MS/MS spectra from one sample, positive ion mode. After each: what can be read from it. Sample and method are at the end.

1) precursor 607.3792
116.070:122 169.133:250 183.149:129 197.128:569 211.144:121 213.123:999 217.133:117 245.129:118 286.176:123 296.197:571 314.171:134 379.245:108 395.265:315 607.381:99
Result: Fragment formulas: 213.123 C10H17N2O3+, 197.128 C10H17N2O2+. [M+H]+ of C30H50N6O7; a weak lead is CC(C)C(NC(=O)C1CCCN1)C(=O)NC(C(=O)NC(C(=O)N1CCCC1C(=O)N1CCCC1C(=O)O)C(C)C)C(C)C or something close to it. Confidence 0.61. It comes off at 4.6 min.
Structure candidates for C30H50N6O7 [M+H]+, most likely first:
  CC(C)C(NC(=O)C1CCCN1)C(=O)NC(C(=O)NC(C(=O)N1CCCC1C(=O)N1CCCC1C(=O)O)C(C)C)C(C)C: 0.61
  CC(C)C(N)C(=O)N1CCCC1C(=O)NC(C(=O)NC(C(=O)N1CCCC1C(=O)N1CCCC1C(=O)O)C(C)C)C(C)C (in silico): 0.04
  something else: 0.35

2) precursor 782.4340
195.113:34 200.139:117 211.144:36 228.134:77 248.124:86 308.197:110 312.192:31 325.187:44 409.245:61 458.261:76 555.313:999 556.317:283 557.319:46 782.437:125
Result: [M+H]+ of C35H59N9O11; a weak lead is CCC(C)C(NC(=O)C(N)CC(N)=O)C(=O)N1CCCC1C(=O)N1CCCC1C(=O)NC(CC(C)C)C(=O)NC(C(=O)NC(CCC(N)=O)C(=O)O)C(C)O or something close to it. Confidence 0.52. It comes off at 4.6 min.
Structure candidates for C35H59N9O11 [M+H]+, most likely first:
  CCC(C)C(NC(=O)C(N)CC(N)=O)C(=O)N1CCCC1C(=O)N1CCCC1C(=O)NC(CC(C)C)C(=O)NC(C(=O)NC(CCC(N)=O)C(=O)O)C(C)O: 0.26
  something else: 0.74

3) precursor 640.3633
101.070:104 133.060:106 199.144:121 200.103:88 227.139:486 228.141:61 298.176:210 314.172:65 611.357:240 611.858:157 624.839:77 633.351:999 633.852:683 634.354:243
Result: Tentative composition C29H50N7O9+. A better scan would help confirm this. Some main peaks are unassigned, so the spectrum may be mixed. It comes off at 4.7 min.

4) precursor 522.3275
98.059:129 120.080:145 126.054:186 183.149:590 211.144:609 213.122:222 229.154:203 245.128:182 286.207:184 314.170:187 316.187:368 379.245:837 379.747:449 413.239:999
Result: Tentative composition C26H44N5O6+. Another ion of the same compound would help confirm this. Confidence 0.52. It comes off at 4.7 min.

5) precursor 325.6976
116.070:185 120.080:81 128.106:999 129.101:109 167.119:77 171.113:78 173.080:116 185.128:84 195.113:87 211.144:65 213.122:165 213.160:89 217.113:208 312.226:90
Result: By mass alone: 116.070 C5H10NO2+. It comes off at 4.7 min.

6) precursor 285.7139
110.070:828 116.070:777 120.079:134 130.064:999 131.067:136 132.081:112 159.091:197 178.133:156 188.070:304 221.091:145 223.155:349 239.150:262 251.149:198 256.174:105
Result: No confident match or formula. It comes off at 4.7 min.

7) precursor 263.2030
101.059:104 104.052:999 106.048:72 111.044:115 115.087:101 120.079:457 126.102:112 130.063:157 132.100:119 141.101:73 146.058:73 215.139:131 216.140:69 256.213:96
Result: By mass alone: 106.048 C3H8NO3+. It comes off at 4.7 min.

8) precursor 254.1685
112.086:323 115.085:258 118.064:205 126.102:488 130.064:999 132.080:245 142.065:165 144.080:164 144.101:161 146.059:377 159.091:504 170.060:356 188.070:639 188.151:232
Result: Not annotated. It comes off at 4.8 min.

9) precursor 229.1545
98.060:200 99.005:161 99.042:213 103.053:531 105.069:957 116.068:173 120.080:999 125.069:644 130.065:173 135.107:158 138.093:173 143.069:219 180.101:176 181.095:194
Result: Losses from the precursor: C3H9NO2 to 138.093. By mass alone: 116.068 C5H10NO2+. Formula candidates: C11H21N2O3+ (score 0.18, explains 84%). It comes off at 4.8 min.

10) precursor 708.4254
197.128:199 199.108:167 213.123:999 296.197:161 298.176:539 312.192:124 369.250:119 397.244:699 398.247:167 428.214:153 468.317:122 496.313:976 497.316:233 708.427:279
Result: [M+H]+ of C34H57N7O9; probably CC(C)C(NC(=O)C(NC(=O)C1CCCN1C(=O)C(N)C(C)O)C(C)C)C(=O)NC(C(=O)N1CCCC1C(=O)N1CCCC1C(=O)O)C(C)C or a near isomer. Confidence 0.79. It comes off at 4.8 min.
Structure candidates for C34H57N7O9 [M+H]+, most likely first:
  CC(C)C(NC(=O)C(NC(=O)C1CCCN1C(=O)C(N)C(C)O)C(C)C)C(=O)NC(C(=O)N1CCCC1C(=O)N1CCCC1C(=O)O)C(C)C: 0.79
  something else: 0.21

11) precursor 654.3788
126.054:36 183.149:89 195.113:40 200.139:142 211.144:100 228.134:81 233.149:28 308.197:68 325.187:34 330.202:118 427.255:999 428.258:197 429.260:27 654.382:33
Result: Main product ions: 211.144 C11H19N2O2+, 200.139 C9H18N3O2+. [M+H]+ of C30H51N7O9; a weak lead is CCC(C)C(NC(=O)C(N)CC(N)=O)C(=O)N1CCCC1C(=O)N1CCCC1C(=O)NC(CC(C)C)C(=O)NC(C(=O)O)C(C)O or something close to it. Likely class: Polypeptides. Confidence 0.52. It comes off at 4.8 min.
Structure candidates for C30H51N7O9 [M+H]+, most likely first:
  CCC(C)C(NC(=O)C(N)CC(N)=O)C(=O)N1CCCC1C(=O)N1CCCC1C(=O)NC(CC(C)C)C(=O)NC(C(=O)O)C(C)O: 0.37
  CC(C)CC(NC(=O)C1CCCN1C(=O)C1CCCN1C(=O)C(CC(C)C)NC(=O)C(N)CC(N)=O)C(=O)NC(C(=O)O)C(C)O: 0.06
  something else: 0.57

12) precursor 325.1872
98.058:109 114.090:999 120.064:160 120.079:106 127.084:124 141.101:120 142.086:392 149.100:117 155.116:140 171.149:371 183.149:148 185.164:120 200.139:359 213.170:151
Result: By mass alone: 120.064 C4H10NO3+. It comes off at 4.9 min.

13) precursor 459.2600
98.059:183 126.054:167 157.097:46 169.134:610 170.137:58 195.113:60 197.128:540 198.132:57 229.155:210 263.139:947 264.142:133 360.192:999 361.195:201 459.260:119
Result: C24H35N4O5+; most likely C24H34N4O5 as [M+H]+. No structure assigned. A better scan would help confirm this. Confidence 0.83. It comes off at 4.9 min.
Structure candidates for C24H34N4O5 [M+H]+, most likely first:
  CC(C)C(N)C(=O)N1CCCC1C(=O)N1CCCC1C(=O)NC(Cc1ccccc1)C(=O)O (in silico): 0.17
  something else: 0.83

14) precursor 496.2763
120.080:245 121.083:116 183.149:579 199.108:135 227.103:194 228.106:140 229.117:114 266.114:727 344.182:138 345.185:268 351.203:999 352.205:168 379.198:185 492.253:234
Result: C23H38N5O7+; most likely C23H37N5O7 as [M+H]+. No structure assigned. A better scan would help confirm this. Confidence 0.88. It comes off at 4.9 min.
Structure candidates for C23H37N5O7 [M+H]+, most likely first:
  CCC(C)C(NC(=O)C1CCCN1C(=O)CNC(=O)C1CCC(=O)N1)C(=O)NC(C(=O)O)C(C)C (in silico): 0.12
  CC(C)CC(NC(=O)C1CCCN1C(=O)CNC(=O)C1CCC(=O)N1)C(=O)NC(C(=O)O)C(C)C (in silico): 0.03
  something else: 0.85

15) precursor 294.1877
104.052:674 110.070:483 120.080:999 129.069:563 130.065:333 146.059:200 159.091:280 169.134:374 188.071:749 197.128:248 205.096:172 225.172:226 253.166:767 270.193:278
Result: Unassigned. It comes off at 4.9 min.

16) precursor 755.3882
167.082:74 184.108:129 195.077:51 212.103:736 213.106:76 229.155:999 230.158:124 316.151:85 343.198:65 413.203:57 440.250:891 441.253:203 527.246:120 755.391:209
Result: Peaks explained: 195.077 C9H11N2O3+, 167.082 C8H11N2O2+. C33H55N8O12+; most likely C33H54N8O12 as [M+H]+. No structure assigned. Confidence 0.86. It comes off at 5.0 min.

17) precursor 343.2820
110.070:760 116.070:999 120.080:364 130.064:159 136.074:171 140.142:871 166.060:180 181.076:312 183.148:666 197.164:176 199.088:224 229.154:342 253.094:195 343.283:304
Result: Tentative composition C16H35N6O2+. A better scan would help confirm this. Confidence 0.71. It comes off at 5.0 min.

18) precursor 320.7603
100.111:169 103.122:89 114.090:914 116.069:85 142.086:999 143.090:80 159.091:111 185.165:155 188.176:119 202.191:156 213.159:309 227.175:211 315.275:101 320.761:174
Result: By mass alone: 116.069 C5H10NO2+, 103.122 C5H15N2+, 100.111 C6H14N+. It comes off at 5.0 min.

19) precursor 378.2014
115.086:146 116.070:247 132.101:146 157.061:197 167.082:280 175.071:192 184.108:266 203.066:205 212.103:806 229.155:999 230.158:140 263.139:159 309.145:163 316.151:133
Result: Reads as magnesium adduct ion (MgC18H30N2O5+). Confidence 0.60. It comes off at 5.0 min.

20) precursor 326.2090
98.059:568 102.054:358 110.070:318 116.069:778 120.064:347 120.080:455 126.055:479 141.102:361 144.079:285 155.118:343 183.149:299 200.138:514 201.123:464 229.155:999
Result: Tentative composition C16H28N3O4+. A better scan would help confirm this. Confidence 0.57. It comes off at 5.1 min.

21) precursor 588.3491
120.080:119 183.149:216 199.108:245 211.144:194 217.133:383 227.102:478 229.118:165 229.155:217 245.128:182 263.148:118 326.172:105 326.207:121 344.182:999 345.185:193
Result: Tentative composition C29H46N7O6+. A better scan would help confirm this. Confidence 0.71. It comes off at 5.1 min.

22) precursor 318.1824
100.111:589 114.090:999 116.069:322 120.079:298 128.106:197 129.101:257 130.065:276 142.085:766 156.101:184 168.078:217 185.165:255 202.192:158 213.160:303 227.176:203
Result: By mass alone: 116.069 C5H10NO2+, 100.111 C6H14N+. Formula candidates: C14H28N3O3S+ (score 0.31, explains 97%). It comes off at 5.1 min.

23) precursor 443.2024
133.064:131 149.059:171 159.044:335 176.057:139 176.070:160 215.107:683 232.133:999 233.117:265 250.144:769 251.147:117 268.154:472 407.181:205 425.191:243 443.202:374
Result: Losses from the precursor: H2O to 425.191, 2 H2O to 407.181. Fragment formulas: 268.154 C14H22NO4+, 250.144 C14H20NO3+, 233.117 C14H17O3+, 232.133 C14H18NO2+, 215.107 C14H15O2+, 159.044 C10H7O2+. [M+H]+ of C20H30N2O9, probably Amicoumacin B, CC(C)CC(NC(=O)C(O)C(O)C(N)CC(=O)O)C(O)Cc1cccc(O)c1C(=O)O. Confidence 0.74. It comes off at 5.1 min.
Structure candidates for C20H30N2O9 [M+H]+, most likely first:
  Amicoumacin B, CC(C)CC(NC(=O)C(O)C(O)C(N)CC(=O)O)C(O)Cc1cccc(O)c1C(=O)O: 0.74
  something else: 0.26

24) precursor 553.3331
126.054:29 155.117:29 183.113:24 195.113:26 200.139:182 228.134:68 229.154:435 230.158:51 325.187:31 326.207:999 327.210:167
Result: [M+H]+ of C26H44N6O7; a weak lead is CCC(C)C(NC(=O)C(N)CC(N)=O)C(=O)N1CCCC1C(=O)N1CCCC1C(=O)NC(CC(C)C)C(=O)O or something close to it. A better scan would help confirm this. Confidence 0.52. It comes off at 5.2 min.
Structure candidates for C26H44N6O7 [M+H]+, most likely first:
  CCC(C)C(NC(=O)C(N)CC(N)=O)C(=O)N1CCCC1C(=O)N1CCCC1C(=O)NC(CC(C)C)C(=O)O: 0.30
  CCC(C)C(NC(=O)C1CCCN1C(=O)C1CCCN1C(=O)C(NC(=O)C(N)CC(N)=O)C(C)CC)C(=O)O (in silico): 0.09
  something else: 0.61

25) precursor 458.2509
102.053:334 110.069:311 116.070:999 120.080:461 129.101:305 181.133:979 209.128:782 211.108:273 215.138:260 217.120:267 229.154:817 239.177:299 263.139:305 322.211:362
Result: Tentative composition C22H32N7O4+. A better scan would help confirm this. Confidence 0.64. It comes off at 5.2 min.

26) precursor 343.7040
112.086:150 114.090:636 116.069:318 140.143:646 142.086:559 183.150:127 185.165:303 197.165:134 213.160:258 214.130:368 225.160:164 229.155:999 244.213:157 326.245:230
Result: By mass alone: 140.143 C9H18N+, 116.069 C5H10NO2+. It comes off at 5.2 min.

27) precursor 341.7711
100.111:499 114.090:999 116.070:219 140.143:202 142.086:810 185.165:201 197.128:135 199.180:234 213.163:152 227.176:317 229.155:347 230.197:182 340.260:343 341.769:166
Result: By mass alone: 140.143 C9H18N+, 116.070 C5H10NO2+, 100.111 C6H14N+. It comes off at 5.2 min.

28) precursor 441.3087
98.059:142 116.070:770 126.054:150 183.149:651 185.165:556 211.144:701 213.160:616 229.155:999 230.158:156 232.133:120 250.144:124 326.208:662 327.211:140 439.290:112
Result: Tentative composition C22H41N4O5+. A better scan would help confirm this. Confidence 0.75. It comes off at 5.3 min.

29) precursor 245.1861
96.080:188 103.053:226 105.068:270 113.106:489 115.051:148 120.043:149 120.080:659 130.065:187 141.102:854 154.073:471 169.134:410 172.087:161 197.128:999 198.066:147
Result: By mass alone: 113.106 C6H13N2+. Formula candidates: C12H25N2O3+ (score 0.11, explains 75%). It comes off at 5.3 min.

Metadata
Organism: Photorhabdus or Xenorhabdus
Acquired on: impact
Preparation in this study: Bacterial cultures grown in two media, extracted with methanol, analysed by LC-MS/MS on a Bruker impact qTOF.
Material: bacterial culture extract
Extract: methanol
Method: Bruker impact qTOF LC-MS/MS
Project: PhotoXeno Thai screen
Tags: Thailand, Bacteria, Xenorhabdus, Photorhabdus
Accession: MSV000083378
